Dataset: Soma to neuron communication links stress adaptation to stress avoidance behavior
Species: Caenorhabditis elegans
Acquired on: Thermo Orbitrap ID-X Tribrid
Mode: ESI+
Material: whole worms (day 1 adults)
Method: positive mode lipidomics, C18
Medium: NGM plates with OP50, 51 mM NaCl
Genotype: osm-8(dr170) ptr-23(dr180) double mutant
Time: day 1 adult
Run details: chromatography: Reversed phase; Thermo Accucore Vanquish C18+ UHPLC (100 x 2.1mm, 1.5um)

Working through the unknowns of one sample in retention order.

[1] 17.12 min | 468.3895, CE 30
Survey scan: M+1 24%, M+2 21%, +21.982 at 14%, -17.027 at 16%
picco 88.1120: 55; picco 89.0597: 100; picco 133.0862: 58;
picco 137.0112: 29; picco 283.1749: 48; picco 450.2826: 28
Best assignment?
Best ion formula, uncertain: C24H54NO7+.
Fragment ions: 283.1749 = C12H27O7+

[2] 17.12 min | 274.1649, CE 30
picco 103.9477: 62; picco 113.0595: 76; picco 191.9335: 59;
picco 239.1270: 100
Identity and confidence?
Best ion formula, uncertain: C13H24NO5+. The spectrum may be mixed.
Fragment ions: 239.1270 = C13H19O4+ (H2O + NH3 lost); 113.0595 = C6H9O2+

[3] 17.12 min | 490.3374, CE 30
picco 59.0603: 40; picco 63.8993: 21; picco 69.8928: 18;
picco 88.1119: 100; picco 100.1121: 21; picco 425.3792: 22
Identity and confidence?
Low-mass fragments fit 100.1121 C6H14N+, 88.1119 C5H14N+, 59.0603 C2H7N2+. The spectrum may be mixed.

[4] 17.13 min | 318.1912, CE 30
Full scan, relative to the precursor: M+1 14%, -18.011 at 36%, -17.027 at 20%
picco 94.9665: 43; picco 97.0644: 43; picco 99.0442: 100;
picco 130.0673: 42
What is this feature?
Best ion formula, uncertain: C15H28NO6+.
Fragment ions: 99.0442 = C5H7O2+; 97.0644 = C6H9O+

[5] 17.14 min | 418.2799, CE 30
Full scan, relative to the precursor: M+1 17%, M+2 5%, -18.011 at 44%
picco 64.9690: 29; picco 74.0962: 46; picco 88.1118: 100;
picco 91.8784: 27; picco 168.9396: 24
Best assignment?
Low-mass fragments fit 88.1118 C5H14N+, 74.0962 C4H12N+. Tentative formulas, best first: C21H40NO7+, score 0.42; C22H44NO2S2+, score 0.18.

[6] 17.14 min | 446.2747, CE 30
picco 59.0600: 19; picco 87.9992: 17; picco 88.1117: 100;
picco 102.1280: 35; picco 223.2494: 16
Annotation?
Low-mass fragments fit 88.1117 C5H14N+, 59.0600 C2H7N2+. The spectrum may be mixed.

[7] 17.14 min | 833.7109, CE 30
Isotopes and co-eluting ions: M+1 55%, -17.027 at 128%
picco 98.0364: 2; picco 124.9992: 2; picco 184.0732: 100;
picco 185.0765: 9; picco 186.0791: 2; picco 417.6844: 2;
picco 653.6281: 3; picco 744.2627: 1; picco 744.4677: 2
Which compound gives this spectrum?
C47H98N2O7P+; most likely C47H97N2O7P as [M+H]+. No structure assigned. This scan alone may not settle the call.
Fragment ions: 184.0732 = C5H15NO4P+

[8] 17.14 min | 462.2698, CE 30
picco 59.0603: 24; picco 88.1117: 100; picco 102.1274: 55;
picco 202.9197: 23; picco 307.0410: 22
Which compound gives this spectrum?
Low-mass fragments fit 102.1274 C6H16N+, 88.1117 C5H14N+, 59.0603 C2H7N2+. The spectrum may be mixed.
